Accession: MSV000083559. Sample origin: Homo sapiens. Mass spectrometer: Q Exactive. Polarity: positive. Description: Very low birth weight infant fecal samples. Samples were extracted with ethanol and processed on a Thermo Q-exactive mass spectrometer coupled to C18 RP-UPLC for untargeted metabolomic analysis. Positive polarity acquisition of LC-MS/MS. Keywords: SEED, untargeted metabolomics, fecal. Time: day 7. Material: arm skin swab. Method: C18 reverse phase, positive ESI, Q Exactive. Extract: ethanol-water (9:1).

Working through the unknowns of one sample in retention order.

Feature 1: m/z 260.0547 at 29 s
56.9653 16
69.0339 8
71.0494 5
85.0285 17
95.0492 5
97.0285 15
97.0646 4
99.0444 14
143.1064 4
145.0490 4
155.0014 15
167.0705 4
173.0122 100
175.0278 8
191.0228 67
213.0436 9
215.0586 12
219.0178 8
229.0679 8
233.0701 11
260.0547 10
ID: By mass alone: 85.0285 C4H5O2+, 69.0339 C4H5O+.

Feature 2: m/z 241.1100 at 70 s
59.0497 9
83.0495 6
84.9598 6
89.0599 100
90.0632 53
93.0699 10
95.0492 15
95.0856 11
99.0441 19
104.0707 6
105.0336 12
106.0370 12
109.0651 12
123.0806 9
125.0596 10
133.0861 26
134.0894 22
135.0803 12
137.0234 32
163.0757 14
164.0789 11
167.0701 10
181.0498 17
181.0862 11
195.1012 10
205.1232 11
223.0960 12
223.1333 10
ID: By mass alone: 95.0856 C7H11+, 93.0699 C7H9+, 89.0599 C4H9O2+, 59.0497 C3H7O+. Possible markers: 89.0599 (polyethylene glycol unit).

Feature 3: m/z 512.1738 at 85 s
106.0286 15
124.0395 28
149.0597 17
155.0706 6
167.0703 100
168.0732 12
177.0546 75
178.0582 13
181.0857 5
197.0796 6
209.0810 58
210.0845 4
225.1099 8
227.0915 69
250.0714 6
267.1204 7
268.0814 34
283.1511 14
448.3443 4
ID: Likely formula C23H29NO12 ([M+H]+, ion C23H30NO12+). A better scan would help confirm this.
Assigned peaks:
  106.0286 C6H4NO+
  124.0395 C6H6NO2+
  149.0597 C9H9O2+
  155.0706 C8H11O3+
  167.0703 C9H11O3+
  177.0546 C10H9O3+
  181.0857 C10H13O3+
  197.0796 C10H13O4+
  209.0810 C11H13O4+
  227.0915 C11H15O5+
  250.0714 C12H12NO5+
  268.0814 C12H14NO6+

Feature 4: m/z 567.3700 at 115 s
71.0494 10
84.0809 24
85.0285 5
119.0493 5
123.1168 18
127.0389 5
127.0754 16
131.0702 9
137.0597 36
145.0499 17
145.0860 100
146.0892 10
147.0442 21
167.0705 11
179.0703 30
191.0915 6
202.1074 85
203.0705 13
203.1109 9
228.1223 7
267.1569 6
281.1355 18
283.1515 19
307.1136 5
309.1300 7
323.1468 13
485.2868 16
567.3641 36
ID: By mass alone: 123.1168 C9H15+, 85.0285 C4H5O2+, 84.0809 C5H10N+. Possible markers: 84.0809 (lysine or pipecolate immonium).

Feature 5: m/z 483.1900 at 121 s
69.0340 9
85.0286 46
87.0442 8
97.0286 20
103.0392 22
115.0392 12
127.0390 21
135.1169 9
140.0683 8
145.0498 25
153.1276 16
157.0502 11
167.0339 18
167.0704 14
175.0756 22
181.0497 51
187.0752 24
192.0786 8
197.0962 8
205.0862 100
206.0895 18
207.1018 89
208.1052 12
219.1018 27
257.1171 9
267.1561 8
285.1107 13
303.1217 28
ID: By mass alone: 135.1169 C10H15+, 115.0392 C5H7O3+, 103.0392 C4H7O3+, 87.0442 C4H7O2+, 85.0286 C4H5O2+, 69.0340 C4H5O+.

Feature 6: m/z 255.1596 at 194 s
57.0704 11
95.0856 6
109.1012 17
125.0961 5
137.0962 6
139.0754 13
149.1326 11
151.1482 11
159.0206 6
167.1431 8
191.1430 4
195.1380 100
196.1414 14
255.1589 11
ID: Likely formula C14H22O4 ([M+H]+, ion C14H23O4+).
Assigned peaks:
  57.0704 C4H9+ (loss of C10H14O4)
  95.0856 C7H11+ (loss of C7H12O4)
  109.1012 C8H13+ (loss of C6H10O4)
  125.0961 C8H13O+ (loss of C6H10O3)
  137.0962 C9H13O+ (loss of C5H10O3)
  139.0754 C8H11O2+ (loss of C6H12O2)
  149.1326 C11H17+ (loss of C3H6O4)
  151.1482 C11H19+ (loss of C3H4O4)
  167.1431 C11H19O+ (loss of C3H4O3)
  191.1430 C13H19O+ (loss of CH2O2 + H2O)
  195.1380 C12H19O2+ (loss of C2H4O2)
  255.1589 C14H23O4+ (precursor)

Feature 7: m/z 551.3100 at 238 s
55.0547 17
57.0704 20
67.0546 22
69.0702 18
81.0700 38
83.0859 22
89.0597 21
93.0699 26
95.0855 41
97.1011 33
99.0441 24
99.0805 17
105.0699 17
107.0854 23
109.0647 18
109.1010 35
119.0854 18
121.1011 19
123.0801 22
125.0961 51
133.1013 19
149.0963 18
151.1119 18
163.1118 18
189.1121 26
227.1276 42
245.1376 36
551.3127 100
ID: By mass alone: 133.1013 C10H13+, 119.0854 C9H11+, 109.1010 C8H13+, 107.0854 C8H11+, 105.0699 C8H9+, 97.1011 C7H13+, 95.0855 C7H11+, 93.0699 C7H9+, 89.0597 C4H9O2+, 83.0859 C6H11+, 81.0700 C6H9+, 69.0702 C5H9+, 67.0546 C5H7+, 57.0704 C4H9+, 55.0547 C4H7+. Possible markers: 89.0597 (polyethylene glycol unit).

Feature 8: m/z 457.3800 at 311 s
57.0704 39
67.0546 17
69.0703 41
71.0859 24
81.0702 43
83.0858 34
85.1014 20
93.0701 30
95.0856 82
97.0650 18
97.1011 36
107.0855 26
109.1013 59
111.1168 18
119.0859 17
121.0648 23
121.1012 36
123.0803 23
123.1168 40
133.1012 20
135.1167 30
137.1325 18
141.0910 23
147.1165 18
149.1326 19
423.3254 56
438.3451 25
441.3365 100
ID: By mass alone: 149.1326 C11H17+, 147.1165 C11H15+, 137.1325 C10H17+, 135.1167 C10H15+, 133.1012 C10H13+, 123.1168 C9H15+, 119.0859 C9H11+, 111.1168 C8H15+, 109.1013 C8H13+, 107.0855 C8H11+, 97.1011 C7H13+, 95.0856 C7H11+, 93.0701 C7H9+, 85.1014 C6H13+, 83.0858 C6H11+, 81.0702 C6H9+, 71.0859 C5H11+, 69.0703 C5H9+, 67.0546 C5H7+, 57.0704 C4H9+.

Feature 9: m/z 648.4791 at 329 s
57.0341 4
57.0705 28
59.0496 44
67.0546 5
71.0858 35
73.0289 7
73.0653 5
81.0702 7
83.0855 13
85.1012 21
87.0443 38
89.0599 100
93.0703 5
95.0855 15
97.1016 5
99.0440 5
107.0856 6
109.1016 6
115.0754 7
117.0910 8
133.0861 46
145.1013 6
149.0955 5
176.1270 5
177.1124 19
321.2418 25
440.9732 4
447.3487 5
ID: By mass alone: 145.1013 C11H13+, 109.1016 C8H13+, 107.0856 C8H11+, 97.1016 C7H13+, 95.0855 C7H11+, 89.0599 C4H9O2+, 87.0443 C4H7O2+, 85.1012 C6H13+, 83.0855 C6H11+, 81.0702 C6H9+, 73.0653 C4H9O+, 73.0289 C3H5O2+, 71.0858 C5H11+, 59.0496 C3H7O+, 57.0705 C4H9+. Possible markers: 89.0599 (polyethylene glycol unit).
